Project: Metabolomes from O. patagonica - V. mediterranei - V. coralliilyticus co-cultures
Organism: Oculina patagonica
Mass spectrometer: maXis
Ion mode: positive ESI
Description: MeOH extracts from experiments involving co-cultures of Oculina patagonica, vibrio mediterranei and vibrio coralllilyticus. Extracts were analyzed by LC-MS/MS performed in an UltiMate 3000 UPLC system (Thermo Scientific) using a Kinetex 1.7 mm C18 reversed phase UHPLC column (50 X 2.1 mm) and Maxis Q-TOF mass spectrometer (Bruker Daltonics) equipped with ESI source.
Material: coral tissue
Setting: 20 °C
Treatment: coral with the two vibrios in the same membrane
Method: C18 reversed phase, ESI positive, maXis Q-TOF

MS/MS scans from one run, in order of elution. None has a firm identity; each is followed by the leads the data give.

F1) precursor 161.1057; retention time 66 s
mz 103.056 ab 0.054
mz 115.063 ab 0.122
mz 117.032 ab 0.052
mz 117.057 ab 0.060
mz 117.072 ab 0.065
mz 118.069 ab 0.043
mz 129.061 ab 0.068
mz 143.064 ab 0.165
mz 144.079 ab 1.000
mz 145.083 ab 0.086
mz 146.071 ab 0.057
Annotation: Tentative composition C10H13N2+. This scan alone may not settle the call.

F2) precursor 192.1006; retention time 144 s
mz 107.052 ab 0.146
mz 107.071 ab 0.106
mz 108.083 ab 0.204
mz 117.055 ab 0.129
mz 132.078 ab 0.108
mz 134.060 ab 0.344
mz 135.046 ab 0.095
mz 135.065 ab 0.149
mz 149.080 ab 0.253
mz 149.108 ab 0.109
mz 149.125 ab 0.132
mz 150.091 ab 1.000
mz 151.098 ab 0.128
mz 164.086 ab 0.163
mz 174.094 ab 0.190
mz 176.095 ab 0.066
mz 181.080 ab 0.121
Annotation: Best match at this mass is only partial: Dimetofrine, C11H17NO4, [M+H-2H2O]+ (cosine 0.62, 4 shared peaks). Tentative formulas, best first: C11H14NO2+, score 0.21. Neutral losses: C2H2O to 150.091. Low-mass fragments fit 117.055 C5H9O3+.

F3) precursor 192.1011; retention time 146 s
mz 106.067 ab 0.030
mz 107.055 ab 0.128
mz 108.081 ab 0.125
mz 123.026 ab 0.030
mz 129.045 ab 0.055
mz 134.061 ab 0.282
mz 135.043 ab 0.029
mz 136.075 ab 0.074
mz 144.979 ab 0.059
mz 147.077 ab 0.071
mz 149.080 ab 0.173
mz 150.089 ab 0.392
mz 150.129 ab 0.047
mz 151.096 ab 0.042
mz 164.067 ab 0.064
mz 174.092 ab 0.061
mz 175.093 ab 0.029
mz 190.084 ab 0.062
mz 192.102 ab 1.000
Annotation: Composition C11H14NO2+; not identified further.

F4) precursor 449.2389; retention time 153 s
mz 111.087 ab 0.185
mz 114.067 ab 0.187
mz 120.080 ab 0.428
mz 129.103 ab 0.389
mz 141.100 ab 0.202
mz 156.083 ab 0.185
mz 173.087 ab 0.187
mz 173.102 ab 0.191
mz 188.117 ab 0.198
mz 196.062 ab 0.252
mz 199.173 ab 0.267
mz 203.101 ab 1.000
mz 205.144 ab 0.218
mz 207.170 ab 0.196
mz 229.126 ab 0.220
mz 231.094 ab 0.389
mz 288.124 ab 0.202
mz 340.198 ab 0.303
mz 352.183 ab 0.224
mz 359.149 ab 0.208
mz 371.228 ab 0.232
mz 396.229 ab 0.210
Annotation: Composition C22H33N4O6+; not identified further. This scan alone may not settle the call.

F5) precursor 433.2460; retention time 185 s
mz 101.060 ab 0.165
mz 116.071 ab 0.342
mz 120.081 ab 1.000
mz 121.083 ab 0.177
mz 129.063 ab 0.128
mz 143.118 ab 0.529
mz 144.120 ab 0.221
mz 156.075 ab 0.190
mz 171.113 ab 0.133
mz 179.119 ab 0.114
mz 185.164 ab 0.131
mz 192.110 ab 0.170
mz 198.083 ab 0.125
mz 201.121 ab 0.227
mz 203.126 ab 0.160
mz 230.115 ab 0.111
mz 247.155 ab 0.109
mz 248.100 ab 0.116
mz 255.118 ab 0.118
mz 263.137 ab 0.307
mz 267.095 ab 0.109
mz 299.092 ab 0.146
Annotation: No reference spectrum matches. No confident formula. Low-mass fragments fit 120.081 C8H10N+, 116.071 C5H10NO2+. Possible markers: 120.081 (phenylalanine immonium).

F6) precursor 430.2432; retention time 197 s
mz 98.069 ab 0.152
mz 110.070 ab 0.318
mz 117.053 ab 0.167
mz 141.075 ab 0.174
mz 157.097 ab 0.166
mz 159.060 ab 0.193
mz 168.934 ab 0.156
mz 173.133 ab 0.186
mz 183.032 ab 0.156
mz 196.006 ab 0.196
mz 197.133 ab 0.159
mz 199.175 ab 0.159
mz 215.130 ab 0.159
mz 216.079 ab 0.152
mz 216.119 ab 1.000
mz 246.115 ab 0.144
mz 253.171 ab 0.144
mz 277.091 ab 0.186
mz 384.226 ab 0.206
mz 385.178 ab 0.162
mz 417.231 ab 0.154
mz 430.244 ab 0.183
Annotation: Composition C21H36NO8+; not identified further. This scan alone may not settle the call. Some main peaks are unassigned, so the spectrum may be mixed.

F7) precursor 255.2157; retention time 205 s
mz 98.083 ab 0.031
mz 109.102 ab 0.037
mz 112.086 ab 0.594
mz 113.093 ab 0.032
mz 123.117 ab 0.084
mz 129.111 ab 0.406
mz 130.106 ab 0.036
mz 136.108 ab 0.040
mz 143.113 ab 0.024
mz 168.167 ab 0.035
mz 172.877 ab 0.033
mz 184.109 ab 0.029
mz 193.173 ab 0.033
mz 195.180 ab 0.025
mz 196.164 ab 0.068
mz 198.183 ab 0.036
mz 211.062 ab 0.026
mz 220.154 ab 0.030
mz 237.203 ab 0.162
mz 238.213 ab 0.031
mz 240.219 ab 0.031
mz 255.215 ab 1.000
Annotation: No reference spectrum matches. No confident formula. Low-mass fragments fit 123.117 C9H15+, 109.102 C8H13+.

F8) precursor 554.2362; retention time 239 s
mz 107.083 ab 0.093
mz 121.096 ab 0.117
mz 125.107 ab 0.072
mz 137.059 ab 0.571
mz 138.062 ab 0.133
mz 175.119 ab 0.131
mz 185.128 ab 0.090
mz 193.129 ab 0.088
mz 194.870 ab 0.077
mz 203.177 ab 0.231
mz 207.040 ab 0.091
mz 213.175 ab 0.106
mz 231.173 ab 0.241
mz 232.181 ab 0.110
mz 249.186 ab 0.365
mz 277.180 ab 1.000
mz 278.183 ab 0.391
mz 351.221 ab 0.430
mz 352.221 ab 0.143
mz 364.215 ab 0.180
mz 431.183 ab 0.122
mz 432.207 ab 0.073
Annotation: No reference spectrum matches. No confident formula. Low-mass fragments fit 125.107 C7H13N2+, 121.096 C4H13N2O2+.

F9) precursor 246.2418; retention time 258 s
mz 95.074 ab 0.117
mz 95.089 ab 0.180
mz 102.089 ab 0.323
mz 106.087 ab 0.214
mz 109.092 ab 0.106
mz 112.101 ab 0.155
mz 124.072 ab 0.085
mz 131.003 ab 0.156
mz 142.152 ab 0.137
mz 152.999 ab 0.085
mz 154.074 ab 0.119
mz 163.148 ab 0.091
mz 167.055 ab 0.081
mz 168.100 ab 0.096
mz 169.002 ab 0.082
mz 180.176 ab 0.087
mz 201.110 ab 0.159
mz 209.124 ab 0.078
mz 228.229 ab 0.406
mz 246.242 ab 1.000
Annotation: Composition C14H32NO2+; not identified further. This scan alone may not settle the call.

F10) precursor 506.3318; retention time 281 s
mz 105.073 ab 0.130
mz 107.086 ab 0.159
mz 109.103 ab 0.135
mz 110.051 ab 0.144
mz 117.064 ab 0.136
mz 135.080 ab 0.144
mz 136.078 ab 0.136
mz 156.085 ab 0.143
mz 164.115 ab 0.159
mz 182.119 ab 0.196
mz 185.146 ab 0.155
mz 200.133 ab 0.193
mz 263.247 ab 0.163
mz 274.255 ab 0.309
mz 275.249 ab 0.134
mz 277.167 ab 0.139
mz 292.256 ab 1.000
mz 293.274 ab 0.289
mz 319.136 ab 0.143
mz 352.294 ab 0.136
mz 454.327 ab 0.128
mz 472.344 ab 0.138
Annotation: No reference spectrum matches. No confident formula. Neutral losses: H2S to 472.344. Low-mass fragments fit 107.086 C8H11+.

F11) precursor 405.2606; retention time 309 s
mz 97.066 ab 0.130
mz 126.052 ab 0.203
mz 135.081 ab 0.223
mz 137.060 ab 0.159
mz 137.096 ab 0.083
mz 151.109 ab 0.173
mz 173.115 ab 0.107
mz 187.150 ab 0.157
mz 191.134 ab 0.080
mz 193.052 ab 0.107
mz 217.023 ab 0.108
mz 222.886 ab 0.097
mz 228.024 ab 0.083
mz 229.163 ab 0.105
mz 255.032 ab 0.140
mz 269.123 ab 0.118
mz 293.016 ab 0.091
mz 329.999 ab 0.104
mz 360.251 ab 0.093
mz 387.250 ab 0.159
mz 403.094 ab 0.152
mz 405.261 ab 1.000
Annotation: Tentative composition C22H38NaO5+. This ion alone may not settle the call.

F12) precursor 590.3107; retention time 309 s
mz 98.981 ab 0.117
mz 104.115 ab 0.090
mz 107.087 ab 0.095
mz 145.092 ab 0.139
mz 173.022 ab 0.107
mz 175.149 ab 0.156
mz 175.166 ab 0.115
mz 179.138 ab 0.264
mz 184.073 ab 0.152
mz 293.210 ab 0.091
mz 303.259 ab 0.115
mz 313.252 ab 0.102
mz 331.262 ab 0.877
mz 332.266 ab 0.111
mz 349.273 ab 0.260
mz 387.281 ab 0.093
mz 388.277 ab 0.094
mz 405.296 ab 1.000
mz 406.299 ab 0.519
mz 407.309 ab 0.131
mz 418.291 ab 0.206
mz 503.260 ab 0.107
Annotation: Tentative composition C28H49NO10P+. Likely class: Glycerophospholipids.
Peak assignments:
  173.022 = C3H10O6P+
  175.149 = C13H19+
  184.073 = C5H15NO4P+
  293.210 = C18H29O3+
  313.252 = C22H33O+
  331.262 = C22H35O2+
  349.273 = C22H37O3+

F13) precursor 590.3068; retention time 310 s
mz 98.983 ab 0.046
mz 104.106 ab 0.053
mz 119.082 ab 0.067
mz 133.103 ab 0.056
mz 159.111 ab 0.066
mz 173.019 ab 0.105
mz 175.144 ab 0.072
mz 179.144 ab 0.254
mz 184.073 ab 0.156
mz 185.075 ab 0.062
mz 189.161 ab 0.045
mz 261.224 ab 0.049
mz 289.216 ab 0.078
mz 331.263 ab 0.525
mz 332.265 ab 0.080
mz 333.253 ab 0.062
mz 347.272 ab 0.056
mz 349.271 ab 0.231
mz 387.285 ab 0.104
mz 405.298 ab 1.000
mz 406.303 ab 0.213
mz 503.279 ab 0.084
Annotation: Likely the lipid PS 22:3 (C28H48NO10P, [M+H]+).
Peak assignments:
  98.983 = H4O4P+
  104.106 = C5H14NO+
  179.144 = C12H19O+
  184.073 = C5H15NO4P+
  289.216 = C19H29O2+
  331.263 = C22H35O2+
  333.253 = C18H38O3P+
  349.271 = C22H37O3+
  405.298 = C25H41O4+ (C3H8NO6P lost)
  503.279 = C25H44O8P+ (C3H5NO2 lost)

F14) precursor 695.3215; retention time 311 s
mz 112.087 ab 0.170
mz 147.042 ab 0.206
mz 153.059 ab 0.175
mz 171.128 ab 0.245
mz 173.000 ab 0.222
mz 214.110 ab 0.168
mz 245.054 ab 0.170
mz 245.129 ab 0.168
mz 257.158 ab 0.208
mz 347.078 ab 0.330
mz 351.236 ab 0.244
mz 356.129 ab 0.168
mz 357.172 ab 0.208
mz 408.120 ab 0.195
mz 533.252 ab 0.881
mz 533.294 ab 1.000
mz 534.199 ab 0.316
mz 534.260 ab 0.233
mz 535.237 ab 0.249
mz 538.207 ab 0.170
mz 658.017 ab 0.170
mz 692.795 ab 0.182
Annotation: Tentative composition C33H52NaO14+. This scan alone may not settle the call.
Peak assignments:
  147.042 = C7H8NaO2+
  347.078 = C17H15O8+
  351.236 = C17H35O7+
  357.172 = C21H25O5+

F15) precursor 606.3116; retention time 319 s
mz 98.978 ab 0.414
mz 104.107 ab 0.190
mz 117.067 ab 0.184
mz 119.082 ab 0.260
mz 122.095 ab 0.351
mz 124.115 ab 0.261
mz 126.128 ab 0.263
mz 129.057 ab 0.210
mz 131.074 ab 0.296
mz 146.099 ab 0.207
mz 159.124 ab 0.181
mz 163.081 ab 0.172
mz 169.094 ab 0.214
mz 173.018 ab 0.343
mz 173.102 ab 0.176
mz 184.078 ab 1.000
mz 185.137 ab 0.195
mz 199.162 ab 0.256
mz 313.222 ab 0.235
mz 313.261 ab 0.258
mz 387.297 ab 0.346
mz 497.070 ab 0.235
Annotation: Tentative composition C29H44N5O9+. This spectrum alone may not be enough to confirm it.
Peak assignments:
  104.107 = C5H14NO+
  117.067 = C4H9N2O2+
  119.082 = C4H11N2O2+
  126.128 = C8H16N+
  159.124 = C6H15N4O+
  313.222 = C15H29N4O3+
  313.261 = C16H33N4O2+
  387.297 = C19H39N4O4+
